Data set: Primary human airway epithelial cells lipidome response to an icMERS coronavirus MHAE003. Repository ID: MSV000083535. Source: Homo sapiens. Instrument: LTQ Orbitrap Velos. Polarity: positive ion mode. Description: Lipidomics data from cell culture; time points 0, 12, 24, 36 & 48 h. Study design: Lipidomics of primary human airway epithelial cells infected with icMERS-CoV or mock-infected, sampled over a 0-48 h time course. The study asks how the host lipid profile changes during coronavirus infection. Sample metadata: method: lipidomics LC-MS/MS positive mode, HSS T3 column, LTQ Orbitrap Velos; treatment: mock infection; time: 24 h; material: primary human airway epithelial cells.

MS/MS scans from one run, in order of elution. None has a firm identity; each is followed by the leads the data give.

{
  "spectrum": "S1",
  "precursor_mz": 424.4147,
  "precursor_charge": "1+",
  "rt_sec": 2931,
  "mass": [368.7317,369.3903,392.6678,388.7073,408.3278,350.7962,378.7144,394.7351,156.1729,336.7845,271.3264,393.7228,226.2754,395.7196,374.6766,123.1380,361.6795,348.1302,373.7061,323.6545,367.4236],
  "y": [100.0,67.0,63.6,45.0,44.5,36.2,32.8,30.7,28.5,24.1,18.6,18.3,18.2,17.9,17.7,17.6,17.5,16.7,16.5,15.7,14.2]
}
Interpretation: Ion formula C27H54NO2+; adduct and structure open. A better scan would help confirm this. Much of the strong signal is not assigned to this ion.

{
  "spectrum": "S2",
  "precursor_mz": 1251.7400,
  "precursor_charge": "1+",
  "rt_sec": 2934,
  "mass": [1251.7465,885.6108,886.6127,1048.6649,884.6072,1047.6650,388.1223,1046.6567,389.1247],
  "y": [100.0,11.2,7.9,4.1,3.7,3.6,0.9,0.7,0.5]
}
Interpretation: Ion formula probably C60H110N2NaO23+. What was isolated is the M+2 isotope of that ion.

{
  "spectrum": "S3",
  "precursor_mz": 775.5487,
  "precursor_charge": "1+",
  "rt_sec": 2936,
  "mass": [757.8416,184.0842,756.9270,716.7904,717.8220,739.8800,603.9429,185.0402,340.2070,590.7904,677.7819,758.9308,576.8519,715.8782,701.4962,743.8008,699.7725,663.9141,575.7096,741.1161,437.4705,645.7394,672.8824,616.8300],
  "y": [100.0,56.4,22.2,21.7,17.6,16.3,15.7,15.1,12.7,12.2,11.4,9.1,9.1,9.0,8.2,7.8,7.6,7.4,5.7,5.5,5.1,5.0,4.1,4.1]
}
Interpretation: Ion formula probably C42H80O10P+. A better scan would help confirm this. Much of the strong signal is not assigned to this ion.

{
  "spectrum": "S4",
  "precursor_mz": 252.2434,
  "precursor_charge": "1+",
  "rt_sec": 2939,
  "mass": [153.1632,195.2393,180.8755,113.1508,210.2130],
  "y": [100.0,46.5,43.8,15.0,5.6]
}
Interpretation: Ion formula C15H30N3+; adduct and structure open. A better scan would help confirm this. Much of the strong signal is not assigned to this ion.

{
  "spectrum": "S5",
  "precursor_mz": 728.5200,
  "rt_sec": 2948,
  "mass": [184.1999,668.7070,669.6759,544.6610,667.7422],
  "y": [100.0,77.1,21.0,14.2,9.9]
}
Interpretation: Ion formula probably C40H75NO8P+. A better scan would help confirm this. Much of the strong signal is not assigned to this ion.

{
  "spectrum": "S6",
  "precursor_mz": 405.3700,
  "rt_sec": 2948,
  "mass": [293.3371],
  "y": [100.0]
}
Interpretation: Ion formula probably C25H50NaO2+.

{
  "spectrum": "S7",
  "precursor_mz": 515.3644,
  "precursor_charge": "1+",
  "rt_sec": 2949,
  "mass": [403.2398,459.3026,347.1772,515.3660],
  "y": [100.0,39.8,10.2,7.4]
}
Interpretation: Tentatively Irgafos 38, CCOP(Oc1c(C)cc(C(C)(C)C)cc1C(C)(C)C)Oc1c(C)cc(C(C)(C)C)cc1C(C)(C)C or a related isomer (C32H51O3P, [M+H]+). Likely class: Benzene and substituted derivatives.
Ranked candidates for C32H51O3P [M+H]+: Irgafos 38, CCOP(Oc1c(C)cc(C(C)(C)C)cc1C(C)(C)C)Oc1c(C)cc(C(C)(C)C)cc1C(C)(C)C 21% | CCCCOP(Oc1ccc(C(C)(C)C)cc1C(C)(C)C)Oc1ccc(C(C)(C)C)cc1C(C)(C)C (in silico) 7% | tert-butyl bis(2,4-ditert-butylphenyl) phosphite, CC(C)(C)OP(Oc1ccc(C(C)(C)C)cc1C(C)(C)C)Oc1ccc(C(C)(C)C)cc1C(C)(C)C 7% | other 65%
Assigned peaks: 347.1772 C20H28O3P+ | 403.2398 C24H36O3P+ | 459.3026 C28H44O3P+ (C4H8 lost) | 515.3660 C32H52O3P+ precursor

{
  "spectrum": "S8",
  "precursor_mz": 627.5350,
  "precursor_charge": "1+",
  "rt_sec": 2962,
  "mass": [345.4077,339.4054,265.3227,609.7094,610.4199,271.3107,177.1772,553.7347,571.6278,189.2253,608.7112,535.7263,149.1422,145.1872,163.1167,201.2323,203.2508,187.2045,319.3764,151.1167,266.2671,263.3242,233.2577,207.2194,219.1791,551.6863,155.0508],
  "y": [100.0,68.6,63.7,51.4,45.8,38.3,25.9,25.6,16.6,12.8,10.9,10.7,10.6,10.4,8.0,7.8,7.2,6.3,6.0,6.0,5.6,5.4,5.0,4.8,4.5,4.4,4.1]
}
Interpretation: Ion formula C41H71O4+; adduct and structure open. A better scan would help confirm this.

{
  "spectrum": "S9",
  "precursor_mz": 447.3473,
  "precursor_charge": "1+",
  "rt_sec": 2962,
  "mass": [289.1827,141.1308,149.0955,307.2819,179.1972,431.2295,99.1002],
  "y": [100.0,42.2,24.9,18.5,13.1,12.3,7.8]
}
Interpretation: Ion formula probably C28H47O4+.

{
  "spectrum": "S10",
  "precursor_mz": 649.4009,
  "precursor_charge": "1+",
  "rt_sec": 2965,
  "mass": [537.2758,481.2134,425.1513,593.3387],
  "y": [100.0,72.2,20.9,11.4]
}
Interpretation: Neutral losses: C4H8 to 593.3387. Candidate ion formulas, none certain: C40H58O5P+, score 0.19. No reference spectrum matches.

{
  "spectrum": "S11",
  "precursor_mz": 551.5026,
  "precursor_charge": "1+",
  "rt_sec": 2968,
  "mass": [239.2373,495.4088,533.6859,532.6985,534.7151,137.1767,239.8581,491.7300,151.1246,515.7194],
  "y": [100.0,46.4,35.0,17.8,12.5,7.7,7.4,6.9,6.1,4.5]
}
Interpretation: Ion formula C35H67O4+; adduct and structure open.

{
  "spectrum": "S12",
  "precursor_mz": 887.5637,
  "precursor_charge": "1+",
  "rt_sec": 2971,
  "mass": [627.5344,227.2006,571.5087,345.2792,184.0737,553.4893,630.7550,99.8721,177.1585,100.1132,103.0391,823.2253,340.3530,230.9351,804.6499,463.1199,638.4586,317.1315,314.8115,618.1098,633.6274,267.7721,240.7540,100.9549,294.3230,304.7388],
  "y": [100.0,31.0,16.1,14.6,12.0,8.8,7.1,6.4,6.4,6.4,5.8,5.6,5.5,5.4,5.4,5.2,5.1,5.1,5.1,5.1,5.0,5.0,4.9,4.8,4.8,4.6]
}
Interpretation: Likely the lipid PI 38:4 (C47H83O13P, [M+H]+).
Assigned peaks: 103.0391 C4H7O3+ | 184.0737 C9H12O4+• | 227.2006 C14H27O2+ | 345.2792 C23H37O2+ | 571.5087 C38H67O3+ | 627.5344 C41H71O4+

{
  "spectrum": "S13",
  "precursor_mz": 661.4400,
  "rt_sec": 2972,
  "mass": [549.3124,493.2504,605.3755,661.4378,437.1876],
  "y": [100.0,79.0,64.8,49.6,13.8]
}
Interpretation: Neutral losses: C4H8 to 605.3755. Candidate ion formulas, none certain: C42H62O4P+, score 0.09. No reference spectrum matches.

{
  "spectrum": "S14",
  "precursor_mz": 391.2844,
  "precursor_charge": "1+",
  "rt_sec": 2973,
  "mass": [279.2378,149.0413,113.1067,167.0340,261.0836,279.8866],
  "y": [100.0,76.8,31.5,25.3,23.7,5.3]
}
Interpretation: Ion formula probably C24H39O4+. A better scan would help confirm this. Much of the strong signal is not assigned to this ion.

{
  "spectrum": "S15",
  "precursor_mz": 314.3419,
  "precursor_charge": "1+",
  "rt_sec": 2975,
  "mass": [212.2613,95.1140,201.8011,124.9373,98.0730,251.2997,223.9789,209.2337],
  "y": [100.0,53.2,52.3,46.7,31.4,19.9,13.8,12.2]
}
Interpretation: Ion formula probably C20H44NO+. A better scan would help confirm this. Much of the strong signal is not assigned to this ion.

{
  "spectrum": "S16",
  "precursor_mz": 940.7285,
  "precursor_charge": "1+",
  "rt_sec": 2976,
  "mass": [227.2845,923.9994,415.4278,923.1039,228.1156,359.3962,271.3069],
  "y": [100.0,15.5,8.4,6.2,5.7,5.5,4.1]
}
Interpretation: Ion formula C50H102NO14+; adduct and structure open. A better scan would help confirm this. Much of the strong signal is not assigned to this ion.

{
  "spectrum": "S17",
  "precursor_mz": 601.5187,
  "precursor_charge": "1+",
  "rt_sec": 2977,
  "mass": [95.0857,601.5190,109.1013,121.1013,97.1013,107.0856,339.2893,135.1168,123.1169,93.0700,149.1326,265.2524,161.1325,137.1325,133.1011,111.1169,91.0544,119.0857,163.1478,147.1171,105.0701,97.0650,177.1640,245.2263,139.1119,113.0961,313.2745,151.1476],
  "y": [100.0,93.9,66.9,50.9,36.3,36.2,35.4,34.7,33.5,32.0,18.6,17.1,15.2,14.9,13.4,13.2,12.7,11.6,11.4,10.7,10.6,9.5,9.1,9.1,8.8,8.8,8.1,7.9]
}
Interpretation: Ion C39H69O4+, likely [M+H-H2O]+ of C39H70O5; structure open.
Assigned peaks: 91.0544 C7H7+ | 93.0700 C7H9+ | 95.0857 C7H11+ | 97.0650 C6H9O+ | 97.1013 C7H13+ | 105.0701 C8H9+ | 107.0856 C8H11+ | 109.1013 C8H13+ | 111.1169 C8H15+ | 113.0961 C7H13O+ | 119.0857 C9H11+ | 121.1013 C9H13+ | 123.1169 C9H15+ | 133.1011 C10H13+ | 135.1168 C10H15+ | 137.1325 C10H17+ | 139.1119 C9H15O+ | 147.1171 C11H15+ | 149.1326 C11H17+ | 151.1476 C11H19+ | 161.1325 C12H17+ | 163.1478 C12H19+ | 177.1640 C13H21+ | 245.2263 C18H29+ | 265.2524 C18H33O+ | 313.2745 C19H37O3+ | 339.2893 C21H39O3+ | 601.5190 C39H69O4+ precursor

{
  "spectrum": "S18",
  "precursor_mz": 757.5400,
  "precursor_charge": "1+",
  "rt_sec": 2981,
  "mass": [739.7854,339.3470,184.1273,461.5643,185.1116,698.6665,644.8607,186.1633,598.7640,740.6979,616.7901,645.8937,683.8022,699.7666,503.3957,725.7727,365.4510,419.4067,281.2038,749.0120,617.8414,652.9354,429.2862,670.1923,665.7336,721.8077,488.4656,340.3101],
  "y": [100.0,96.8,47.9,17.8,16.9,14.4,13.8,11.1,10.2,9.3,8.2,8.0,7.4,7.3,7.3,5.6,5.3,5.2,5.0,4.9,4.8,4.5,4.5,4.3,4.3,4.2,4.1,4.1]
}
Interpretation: Ion formula probably C42H78O9P+. A better scan would help confirm this. Much of the strong signal is not assigned to this ion.

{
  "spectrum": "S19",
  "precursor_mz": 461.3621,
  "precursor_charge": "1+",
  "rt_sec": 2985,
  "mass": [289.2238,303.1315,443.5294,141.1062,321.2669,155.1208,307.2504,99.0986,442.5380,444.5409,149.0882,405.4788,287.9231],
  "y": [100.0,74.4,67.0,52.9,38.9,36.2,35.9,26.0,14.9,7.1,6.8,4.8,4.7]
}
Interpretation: Ion formula C29H49O4+; adduct and structure open. A better scan would help confirm this. Much of the strong signal is not assigned to this ion.
